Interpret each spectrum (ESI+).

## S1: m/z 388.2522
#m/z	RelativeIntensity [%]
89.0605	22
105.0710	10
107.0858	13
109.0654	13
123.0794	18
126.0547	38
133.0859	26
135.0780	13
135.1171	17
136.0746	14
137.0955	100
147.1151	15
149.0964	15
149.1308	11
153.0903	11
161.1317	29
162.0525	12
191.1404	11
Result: Best ion formula, uncertain: C16H38NO9+. Elutes at 2.9 min.
Peak assignments: m/z 89.0605 C4H9O2+ | m/z 105.0710 C8H9+ | m/z 107.0858 C8H11+ | m/z 109.0654 C7H9O+ | m/z 123.0794 C8H11O+ | m/z 133.0859 C6H13O3+ | m/z 135.1171 C10H15+ | m/z 137.0955 C9H13O+ | m/z 147.1151 C11H15+ | m/z 149.0964 C10H13O+ | m/z 149.1308 C11H17+ | m/z 153.0903 C9H13O2+ | m/z 161.1317 C12H17+ | m/z 191.1404 C13H19O+

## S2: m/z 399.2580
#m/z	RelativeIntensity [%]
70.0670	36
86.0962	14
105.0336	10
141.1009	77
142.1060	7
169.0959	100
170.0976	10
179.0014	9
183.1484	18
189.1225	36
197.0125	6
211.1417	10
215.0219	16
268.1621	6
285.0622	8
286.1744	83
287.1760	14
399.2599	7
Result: C19H35N4O5+; most likely C19H34N4O5 as [M+H]+. No structure assigned. Elutes at 2.9 min.
Peak assignments: m/z 86.0962 C5H12N+ | m/z 105.0336 C7H5O+ | m/z 141.1009 C7H13N2O+ | m/z 169.0959 C8H13N2O2+ | m/z 183.1484 C10H19N2O+ | m/z 189.1225 C8H17N2O3+ | m/z 268.1621 C13H22N3O3+ | m/z 286.1744 C13H24N3O4+ | m/z 399.2599 C19H35N4O5+ (precursor)

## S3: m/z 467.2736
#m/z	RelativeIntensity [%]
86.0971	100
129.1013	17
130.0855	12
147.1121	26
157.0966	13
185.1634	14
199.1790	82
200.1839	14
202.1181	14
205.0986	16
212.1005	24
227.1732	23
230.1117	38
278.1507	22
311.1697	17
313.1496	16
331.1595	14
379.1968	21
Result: By mass alone: 86.0971 C5H12N+. Possible markers: 86.0971 (leucine or isoleucine immonium). Formula: undetermined. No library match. Elutes at 2.9 min.

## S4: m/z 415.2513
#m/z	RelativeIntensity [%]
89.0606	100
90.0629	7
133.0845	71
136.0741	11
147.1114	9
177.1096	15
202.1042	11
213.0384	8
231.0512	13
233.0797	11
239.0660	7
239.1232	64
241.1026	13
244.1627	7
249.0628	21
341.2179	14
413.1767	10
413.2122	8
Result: [M+H]+ of C18H38O10, probably Nonaethylene glycol, OCCOCCOCCOCCOCCOCCOCCOCCOCCO. Likely class: Organooxygen compounds. Elutes at 3.0 min.
Peak assignments: m/z 89.0606 C4H9O2+ from *CCOCCO | m/z 133.0845 C6H13O3+ from *CCOCCOCCO | m/z 177.1096 C8H17O4+ from *CCOCCOCCOCCO | m/z 341.2179 C15H33O8+ from *COCCOCCOCCOCCOCCOCCOCCO
Candidates for C18H38O10 [M+H]+, with the chance of each: Nonaethylene glycol, OCCOCCOCCOCCOCCOCCOCCOCCOCCO (0.79) | none of these (0.21)

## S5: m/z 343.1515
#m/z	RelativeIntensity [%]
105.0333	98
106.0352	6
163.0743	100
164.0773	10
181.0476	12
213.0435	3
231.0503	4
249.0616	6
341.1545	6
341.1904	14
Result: [M+H]+ of C20H22O5; best candidate, uncertain: Di(propylene glycol) dibenzoate, CC(COCC(C)OC(=O)c1ccccc1)OC(=O)c1ccccc1. Elutes at 3.0 min.
Peak assignments: m/z 105.0333 C7H5O+ | m/z 163.0743 C10H11O2+ | m/z 181.0476 C9H9O4+
Candidates for C20H22O5 [M+H]+, with the chance of each: Di(propylene glycol) dibenzoate, CC(COCC(C)OC(=O)c1ccccc1)OC(=O)c1ccccc1 (0.59) | 2-(2-benzoyloxypropoxy)propyl benzoate, CC(COC(=O)c1ccccc1)OCC(C)OC(=O)c1ccccc1 (0.11) | 3-(3-benzoyloxypropoxy)propyl benzoate, O=C(OCCCOCCCOC(=O)c1ccccc1)c1ccccc1 (0.10) | 2-(1-benzoyloxypropan-2-yloxy)propyl benzoate, CC(COC(=O)c1ccccc1)OC(C)COC(=O)c1ccccc1 (0.09) | none of these (0.11)

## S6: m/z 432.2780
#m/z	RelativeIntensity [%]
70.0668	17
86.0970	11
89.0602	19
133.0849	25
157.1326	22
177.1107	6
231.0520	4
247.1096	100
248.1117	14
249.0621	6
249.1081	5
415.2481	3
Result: Ion formula C18H42NO10+; adduct and structure open. Some main peaks are unassigned, so the spectrum may be mixed. Elutes at 3.0 min.

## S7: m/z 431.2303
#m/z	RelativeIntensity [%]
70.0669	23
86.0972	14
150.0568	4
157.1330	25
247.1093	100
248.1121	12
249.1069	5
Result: Tentatively CSCCC(NC(=O)C1CCCN1C(=O)C(CC(C)C)NC(=O)C(C)N)C(=O)O or a related isomer (C19H34N4O5S, [M+H]+). Elutes at 3.0 min.
Peak assignments: m/z 86.0972 C5H12N+ | m/z 150.0568 C5H12NO2S+ | m/z 157.1330 C8H17N2O+ | m/z 247.1093 C10H19N2O3S+
Candidates for C19H34N4O5S [M+H]+, with the chance of each: CCC(C)C(NC(=O)C(C)N)C(=O)N1CCCC1C(=O)NC(CCSC)C(=O)O (0.26) | CSCCC(NC(=O)C1CCCN1C(=O)C(CC(C)C)NC(=O)C(C)N)C(=O)O (0.16) | none of these (0.58)

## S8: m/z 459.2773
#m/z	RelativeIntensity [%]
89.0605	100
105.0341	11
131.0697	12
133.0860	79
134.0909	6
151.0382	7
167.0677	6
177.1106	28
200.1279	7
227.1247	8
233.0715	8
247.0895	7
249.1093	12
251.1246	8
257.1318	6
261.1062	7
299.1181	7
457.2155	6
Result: [M+H]+ of C20H42O11, probably decaethylene glycol, OCCOCCOCCOCCOCCOCCOCCOCCOCCOCCO. A better scan would help confirm this. Elutes at 3.1 min.
Peak assignments: m/z 89.0605 C4H9O2+ from *CCOCCO | m/z 105.0341 C7H5O+ | m/z 131.0697 C6H11O3+ | m/z 133.0860 C6H13O3+ from *CCOCCOCCO | m/z 151.0382 C8H7O3+ | m/z 177.1106 C8H17O4+ from *CCOCCOCCOCCO | m/z 227.1247 C12H19O4+ | m/z 249.1093 C14H17O4+ | m/z 251.1246 C14H19O4+
Candidates for C20H42O11 [M+H]+, with the chance of each: decaethylene glycol, OCCOCCOCCOCCOCCOCCOCCOCCOCCOCCO (0.75) | none of these (0.25)

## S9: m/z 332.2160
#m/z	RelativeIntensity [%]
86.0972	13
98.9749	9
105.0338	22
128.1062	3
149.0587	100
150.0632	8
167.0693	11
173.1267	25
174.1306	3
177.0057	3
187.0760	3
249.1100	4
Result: C15H30N3O5+; most likely C15H29N3O5 as [M+H]+. No structure assigned. A better scan would help confirm this. Elutes at 3.1 min.
Peak assignments: m/z 86.0972 C5H12N+ | m/z 105.0338 C7H5O+ | m/z 149.0587 C9H9O2+ | m/z 167.0693 C9H11O3+ | m/z 173.1267 C8H17N2O2+
Candidates for C15H29N3O5 [M+H]+, with the chance of each: Ser-Leu-Leu, CC(C)CC(NC(=O)C(CC(C)C)NC(=O)C(N)CO)C(=O)O (0.12) | Ser-Ile-Leu, CCC(C)C(NC(=O)C(N)CO)C(=O)NC(CC(C)C)C(=O)O (0.04) | Ser-Leu-Ile, CCC(C)C(NC(=O)C(CC(C)C)NC(=O)C(N)CO)C(=O)O (0.03) | Ser-Ile-Ile, CCC(C)C(NC(=O)C(NC(=O)C(N)CO)C(C)CC)C(=O)O (0.03) | none of these (0.78)

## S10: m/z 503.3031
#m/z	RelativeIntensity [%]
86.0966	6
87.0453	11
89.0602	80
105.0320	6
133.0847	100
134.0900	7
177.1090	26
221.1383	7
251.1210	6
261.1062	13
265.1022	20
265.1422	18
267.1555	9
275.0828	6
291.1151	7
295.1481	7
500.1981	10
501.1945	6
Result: [M+H]+ of C22H46O12, probably undecaethylene glycol, OCCOCCOCCOCCOCCOCCOCCOCCOCCOCCOCCO. A better scan would help confirm this. Elutes at 3.2 min.
Peak assignments: m/z 87.0453 C4H7O2+ | m/z 89.0602 C4H9O2+ from *CCOCCO | m/z 105.0320 C7H5O+ | m/z 133.0847 C6H13O3+ from *CCOCCOCCO | m/z 221.1383 C10H21O5+ from *CCOCCOCCOCCOCCO | m/z 265.1422 C15H21O4+ | m/z 267.1555 C15H23O4+
Candidates for C22H46O12 [M+H]+, with the chance of each: undecaethylene glycol, OCCOCCOCCOCCOCCOCCOCCOCCOCCOCCOCCO (0.87) | none of these (0.13)

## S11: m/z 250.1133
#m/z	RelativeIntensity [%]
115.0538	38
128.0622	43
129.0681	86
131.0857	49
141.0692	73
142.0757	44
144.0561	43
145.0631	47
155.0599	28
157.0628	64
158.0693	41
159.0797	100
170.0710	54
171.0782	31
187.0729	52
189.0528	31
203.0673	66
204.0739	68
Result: Best ion formula, uncertain: C14H17O4+. What was isolated is the M+1 isotope of that ion. Elutes at 3.3 min.

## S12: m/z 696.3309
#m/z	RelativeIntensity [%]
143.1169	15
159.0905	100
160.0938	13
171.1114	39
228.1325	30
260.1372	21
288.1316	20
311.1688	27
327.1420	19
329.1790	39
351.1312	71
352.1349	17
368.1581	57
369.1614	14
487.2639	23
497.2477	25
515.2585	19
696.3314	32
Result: Tentatively CC(NC(=O)C(N)C(C)C)C(=O)NCC(=O)NC(C(=O)NC(Cc1c[nH]c2ccccc12)C(=O)NC(Cc1ccc(O)cc1)C(=O)O)C(C)O or a related isomer (C34H45N7O9, [M+H]+). A better scan would help confirm this. Elutes at 3.3 min.
Peak assignments: m/z 143.1169 C7H15N2O+ | m/z 159.0905 C10H11N2+ | m/z 171.1114 C8H15N2O2+ | m/z 228.1325 C10H18N3O3+ | m/z 696.3314 C34H46N7O9+ (precursor)
Candidates for C34H45N7O9 [M+H]+, with the chance of each: CC(NC(=O)C(N)C(C)C)C(=O)NCC(=O)NC(C(=O)NC(Cc1c[nH]c2ccccc12)C(=O)NC(Cc1ccc(O)cc1)C(=O)O)C(C)O (0.37) | none of these (0.63)

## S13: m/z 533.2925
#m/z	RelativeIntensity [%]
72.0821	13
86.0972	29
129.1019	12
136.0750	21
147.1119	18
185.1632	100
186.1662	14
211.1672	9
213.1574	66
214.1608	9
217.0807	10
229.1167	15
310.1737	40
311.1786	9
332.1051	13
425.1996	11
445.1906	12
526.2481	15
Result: By mass alone: 86.0972 C5H12N+, 72.0821 C4H10N+. Possible markers: 86.0972 (leucine or isoleucine immonium). Formula: undetermined. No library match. Elutes at 3.3 min.

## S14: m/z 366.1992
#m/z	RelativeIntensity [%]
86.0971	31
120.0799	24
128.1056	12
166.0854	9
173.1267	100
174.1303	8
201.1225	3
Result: Tentatively Ser-Leu-Phe, CC(C)CC(NC(=O)C(N)CO)C(=O)NC(Cc1ccccc1)C(=O)O or a related isomer (C18H27N3O5, [M+H]+). Likely class: Polypeptides. Elutes at 3.3 min.
Peak assignments: m/z 86.0971 C5H12N+ | m/z 120.0799 C8H10N+ | m/z 128.1056 C7H14NO+ | m/z 166.0854 C9H12NO2+ | m/z 173.1267 C8H17N2O2+
Candidates for C18H27N3O5 [M+H]+, with the chance of each: Ser-Leu-Phe, CC(C)CC(NC(=O)C(N)CO)C(=O)NC(Cc1ccccc1)C(=O)O (0.26) | Ser-Ile-Phe, CCC(C)C(NC(=O)C(N)CO)C(=O)NC(Cc1ccccc1)C(=O)O (0.07) | none of these (0.67)

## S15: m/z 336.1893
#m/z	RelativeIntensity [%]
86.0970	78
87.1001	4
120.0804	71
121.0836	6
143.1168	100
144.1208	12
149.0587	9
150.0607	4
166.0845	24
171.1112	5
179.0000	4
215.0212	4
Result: Tentatively Gly-Leu-Phe, CC(C)CC(NC(=O)CN)C(=O)NC(Cc1ccccc1)C(=O)O or a related isomer (C17H25N3O4, [M+H]+). Elutes at 3.4 min.
Peak assignments: m/z 86.0970 C5H12N+ | m/z 120.0804 C8H10N+ | m/z 143.1168 C7H15N2O+ | m/z 149.0587 C9H9O2+ | m/z 166.0845 C9H12NO2+ | m/z 171.1112 C8H15N2O2+
Candidates for C17H25N3O4 [M+H]+, with the chance of each: Gly-Leu-Phe, CC(C)CC(NC(=O)CN)C(=O)NC(Cc1ccccc1)C(=O)O (0.29) | Gly-Ile-Phe, CCC(C)C(NC(=O)CN)C(=O)NC(Cc1ccccc1)C(=O)O (0.03) | none of these (0.68)

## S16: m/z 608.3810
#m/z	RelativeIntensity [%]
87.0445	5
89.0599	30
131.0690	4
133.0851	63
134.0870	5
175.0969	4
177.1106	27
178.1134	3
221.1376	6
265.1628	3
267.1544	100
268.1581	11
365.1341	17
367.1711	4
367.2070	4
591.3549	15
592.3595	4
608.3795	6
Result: Ion formula C26H58NO14+; adduct and structure open. Elutes at 3.4 min.
Peak assignments: m/z 87.0445 C4H7O2+ | m/z 89.0599 C4H9O2+ | m/z 133.0851 C6H13O3+ | m/z 177.1106 C8H17O4+ | m/z 221.1376 C10H21O5+ | m/z 591.3549 C26H55O14+ | m/z 608.3795 C26H58NO14+ (precursor)

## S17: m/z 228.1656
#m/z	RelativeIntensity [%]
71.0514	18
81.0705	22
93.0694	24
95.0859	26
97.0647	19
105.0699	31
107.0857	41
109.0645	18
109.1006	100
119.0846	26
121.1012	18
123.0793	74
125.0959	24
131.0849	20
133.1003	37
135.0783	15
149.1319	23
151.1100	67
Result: C13H23O3+; most likely C13H22O3 as [M+H]+. No structure assigned. What was isolated is the M+1 isotope of that ion. Elutes at 3.4 min.

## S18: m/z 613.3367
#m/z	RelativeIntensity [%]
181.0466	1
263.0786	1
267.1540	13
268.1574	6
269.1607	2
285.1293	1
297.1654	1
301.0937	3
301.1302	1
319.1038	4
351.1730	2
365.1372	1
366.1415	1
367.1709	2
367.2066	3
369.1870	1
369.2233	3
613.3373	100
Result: [M+Na]+ of C26H54O14, probably HO-PEG13-OH, OCCOCCOCCOCCOCCOCCOCCOCCOCCOCCOCCOCCOCCO. Another ion of the same compound would help confirm this. Elutes at 3.4 min.
Peak assignments: m/z 301.0937 C13H17O8+ | m/z 301.1302 C14H21O7+ | m/z 319.1038 C13H19O9+ | m/z 365.1372 C13H26NaO10+ | m/z 613.3373 C26H54NaO14+ (precursor)

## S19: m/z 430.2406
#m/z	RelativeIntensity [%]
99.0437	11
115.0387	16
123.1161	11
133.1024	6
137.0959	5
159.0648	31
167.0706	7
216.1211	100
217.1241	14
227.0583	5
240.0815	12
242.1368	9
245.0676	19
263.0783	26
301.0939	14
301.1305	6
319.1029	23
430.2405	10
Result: Tentatively COC(=O)CCC(=O)OCCN1C(C)(C)CC(OC(=O)CCC(=O)OC)CC1(C)C or a related isomer (C21H35NO8, [M+H]+). Elutes at 3.4 min.
Peak assignments: m/z 99.0437 C5H7O2+ | m/z 115.0387 C5H7O3+ | m/z 123.1161 C9H15+ | m/z 133.1024 C10H13+ | m/z 137.0959 C9H13O+ | m/z 159.0648 C7H11O4+ | m/z 167.0706 C9H11O3+ | m/z 216.1211 C10H18NO4+ | m/z 242.1368 C12H20NO4+ | m/z 245.0676 C10H13O7+ | m/z 263.0783 C10H15O8+ | m/z 301.0939 C13H17O8+ | m/z 301.1305 C14H21O7+ | m/z 430.2405 C21H36NO8+ (precursor)
Candidates for C21H35NO8 [M+H]+, with the chance of each: COC(=O)CCC(=O)OCCN1C(C)(C)CC(OC(=O)CCC(=O)OC)CC1(C)C (0.34) | CC1(C)CC(OC(=O)CCCC(=O)O)CC(C)(C)N1CCOC(=O)CCCC(=O)O (in silico) (0.07) | none of these (0.59)

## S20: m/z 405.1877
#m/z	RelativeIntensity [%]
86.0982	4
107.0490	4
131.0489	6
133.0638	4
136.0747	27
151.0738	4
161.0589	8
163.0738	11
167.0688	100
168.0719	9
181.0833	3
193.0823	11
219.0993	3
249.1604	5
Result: C22H29O7+; most likely C22H28O7 as [M+H]+. No structure assigned. Elutes at 3.5 min.
Peak assignments: m/z 131.0489 C9H7O+ | m/z 161.0589 C10H9O2+ | m/z 163.0738 C10H11O2+ | m/z 167.0688 C9H11O3+ | m/z 249.1604 C19H21+
Candidates, with the chance of each: 5,5'-Dimethoxysecoisolariciresinol, COc1cc(CC(CO)C(CO)Cc2cc(OC)c(O)c(OC)c2)cc(OC)c1O as [M+H-H2O]+ (0.14) | COc1cc(CCC(=O)CC(O)CCc2cc(OC)c(O)c(OC)c2)ccc1O as [M+H]+ (0.07) | COc1cc(CCC2CC(O)CC(c3cc(OC)c(O)c(OC)c3)O2)ccc1O as [M+H]+ (0.05) | none of these (0.74)

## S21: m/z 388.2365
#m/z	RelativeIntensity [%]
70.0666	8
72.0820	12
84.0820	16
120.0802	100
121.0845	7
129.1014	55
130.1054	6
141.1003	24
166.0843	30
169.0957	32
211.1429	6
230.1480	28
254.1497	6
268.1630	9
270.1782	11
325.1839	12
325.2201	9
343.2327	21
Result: By mass alone: 84.0820 C5H10N+, 72.0820 C4H10N+, 70.0666 C4H8N+. Possible markers: 84.0820 (lysine or pipecolate immonium). Formula: undetermined. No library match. Elutes at 3.5 min.

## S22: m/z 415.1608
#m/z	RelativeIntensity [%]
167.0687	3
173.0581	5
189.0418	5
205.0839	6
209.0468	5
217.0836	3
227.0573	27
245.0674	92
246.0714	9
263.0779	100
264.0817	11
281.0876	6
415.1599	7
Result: Best ion formula, uncertain: C19H27O10+. May be an in-source fragment. Elutes at 3.5 min.
Peak assignments: m/z 173.0581 C11H9O2+ | m/z 205.0839 C12H13O3+ | m/z 245.0674 C10H13O7+ | m/z 263.0779 C10H15O8+ | m/z 281.0876 C10H17O9+ | m/z 415.1599 C19H27O10+ (precursor)

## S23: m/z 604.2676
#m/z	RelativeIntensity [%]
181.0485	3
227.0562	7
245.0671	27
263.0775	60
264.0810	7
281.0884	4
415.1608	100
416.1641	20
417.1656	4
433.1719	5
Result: Best ion formula, uncertain: C30H39N5NaO7+. Another ion of the same compound would help confirm this. Elutes at 3.6 min.

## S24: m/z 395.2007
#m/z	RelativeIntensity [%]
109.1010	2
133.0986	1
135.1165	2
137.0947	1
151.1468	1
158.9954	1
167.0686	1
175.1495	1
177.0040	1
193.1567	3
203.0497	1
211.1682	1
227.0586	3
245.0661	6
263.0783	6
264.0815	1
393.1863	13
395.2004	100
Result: Best ion formula, uncertain: C19H32NaO7+. Another ion of the same compound would help confirm this. Elutes at 3.6 min.

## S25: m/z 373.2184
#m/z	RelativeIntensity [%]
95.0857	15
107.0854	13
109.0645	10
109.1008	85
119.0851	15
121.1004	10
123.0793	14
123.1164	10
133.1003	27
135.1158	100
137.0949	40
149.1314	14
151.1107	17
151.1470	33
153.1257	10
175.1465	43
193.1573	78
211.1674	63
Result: C19H33O7+; most likely C19H32O7 as [M+H]+. No structure assigned. Elutes at 3.6 min.
Peak assignments: m/z 95.0857 C7H11+ | m/z 107.0854 C8H11+ | m/z 109.0645 C7H9O+ | m/z 109.1008 C8H13+ | m/z 119.0851 C9H11+ | m/z 121.1004 C9H13+ | m/z 123.0793 C8H11O+ | m/z 123.1164 C9H15+ | m/z 133.1003 C10H13+ | m/z 135.1158 C10H15+ | m/z 137.0949 C9H13O+ | m/z 149.1314 C11H17+ | m/z 151.1107 C10H15O+ | m/z 151.1470 C11H19+ | m/z 153.1257 C10H17O+ | m/z 175.1465 C13H19+ | m/z 193.1573 C13H21O+ | m/z 211.1674 C13H23O2+
Candidates for C19H32O7 [M+H]+, with the chance of each: CC1=CC(=O)CC(C)(C)C1CCC(C)OC1OC(CO)C(O)C(O)C1O (0.12) | none of these (0.88)

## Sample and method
Organism or sample type: Homo sapiens
Acquired on: maXis
Preparation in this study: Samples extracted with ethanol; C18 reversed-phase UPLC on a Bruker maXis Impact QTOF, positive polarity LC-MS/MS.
Method: C18 RP-UPLC maXis Impact positive mode
Material: oral cavity swab
Clinical group: healthy late preterm infant
Keywords: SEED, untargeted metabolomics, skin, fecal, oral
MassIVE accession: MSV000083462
